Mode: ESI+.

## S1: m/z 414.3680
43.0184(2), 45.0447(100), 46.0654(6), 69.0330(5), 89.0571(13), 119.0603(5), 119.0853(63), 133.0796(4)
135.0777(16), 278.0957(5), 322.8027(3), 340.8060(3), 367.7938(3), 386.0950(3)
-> Tentative formulas, best first: C23H48N3O3+ (score 0.63, explains 72%). Top candidate: [M+H]+ of C23H47N3O3. If C23H48N3O3+: fragments: 119.0853 C9H11+, 119.0603 C7H7N2+, 69.0330 C4H5O+, 46.0654 C2H8N+. RT = 2138 s

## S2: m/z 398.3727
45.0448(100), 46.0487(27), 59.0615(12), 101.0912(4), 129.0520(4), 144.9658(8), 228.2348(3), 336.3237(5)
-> Low-mass fragments fit 59.0615 C2H7N2+. Tentative formulas, best first: C23H48N3O2+ (score 0.38, explains 54%). RT = 2033 s

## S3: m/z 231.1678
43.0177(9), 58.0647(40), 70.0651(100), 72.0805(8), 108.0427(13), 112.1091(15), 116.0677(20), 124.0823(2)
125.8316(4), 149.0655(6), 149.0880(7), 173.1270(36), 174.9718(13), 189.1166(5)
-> No annotation. RT = 2064 s

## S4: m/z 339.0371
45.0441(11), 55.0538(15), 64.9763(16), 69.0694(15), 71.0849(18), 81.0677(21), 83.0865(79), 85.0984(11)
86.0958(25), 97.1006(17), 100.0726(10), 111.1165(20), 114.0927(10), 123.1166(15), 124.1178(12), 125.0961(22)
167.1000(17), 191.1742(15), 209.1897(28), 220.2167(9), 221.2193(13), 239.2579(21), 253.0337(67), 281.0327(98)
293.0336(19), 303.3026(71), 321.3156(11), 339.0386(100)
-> Mass differences fit CH2O2 to 293.0336. Low-mass fragments fit 123.1166 C9H15+, 111.1165 C8H15+, 97.1006 C7H13+, 86.0958 C5H12N+, 83.0865 C6H11+, 71.0849 C5H11+, 69.0694 C5H9+, 55.0538 C4H7+. RT = 2090 s

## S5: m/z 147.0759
41.0397(12) "C3H5+", 64.9256(12), 84.0445(100) "C4H6NO+ (loss of CH5NO2)", 130.0511(8)
-> C5H11N2O3+; most likely C5H10N2O3 as [M+H]+. No structure assigned. (p = 0.78). RT = 2030 s.
Structure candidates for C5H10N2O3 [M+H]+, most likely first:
Glutamine, NC(=O)CCC(N)C(=O)O (36%)
none of these (64%)

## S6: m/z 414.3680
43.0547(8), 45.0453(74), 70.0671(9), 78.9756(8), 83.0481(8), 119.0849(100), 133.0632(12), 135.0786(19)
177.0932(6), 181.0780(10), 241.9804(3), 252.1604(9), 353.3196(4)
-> Low-mass fragments fit 119.0849 C9H11+, 43.0547 C3H7+. Tentative formulas, best first: C23H48N3O3+ (score 0.43, explains 64%). RT = 2042 s

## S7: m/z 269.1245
57.0697(11) "C4H9+", 97.1001(49) "C7H13+", 110.0699(100) "C5H8N3+", 111.0413(8), 114.0536(58), 156.0761(44) "C6H10N3O2+", 164.0836(18), 181.1239(8)
-> C11H17N4O4+; most likely C11H16N4O4 as [M+H]+. No structure assigned. This scan alone may not settle the call. (p = 0.84). RT = 1987 s.
Structure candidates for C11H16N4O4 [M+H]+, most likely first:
N-Acetyl-L-carnosine, CC(=O)NCCC(=O)NC(Cc1cnc[nH]1)C(=O)O (30%)
Hydroxyprolyl-Histidine, O=C(O)C(Cc1cnc[nH]1)NC(=O)C1CC(O)CN1 (10%)
CCC(=O)NCC(=O)NC(Cc1cnc[nH]1)C(=O)O (3%)
none of these (57%)

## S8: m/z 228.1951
42.0341(37) "C2H4N+", 44.0509(35), 55.0543(100) "C4H7+", 55.0818(6), 57.0687(22) "C4H9+", 67.0526(67), 81.0694(88) "C6H9+", 81.1021(3)
95.0835(48), 97.0636(76) "C6H9O+", 102.0867(40), 109.1008(21) "C8H13+"
-> C13H26NO2+; most likely C13H25NO2 as [M+H]+. No structure assigned. (p = 0.79). RT = 1922 s.
Structure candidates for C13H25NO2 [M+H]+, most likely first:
13-aminotridec-8-enoic acid, NCCCCC=CCCCCCCC(=O)O (20%)
none of these (80%)

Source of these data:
Organism: Homo sapiens
MS platform: 6545 Q-TOF LC/MS
Dose: 5 uL injection
Study: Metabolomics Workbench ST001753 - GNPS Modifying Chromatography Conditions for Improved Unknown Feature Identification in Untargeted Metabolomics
Keywords: GNPS
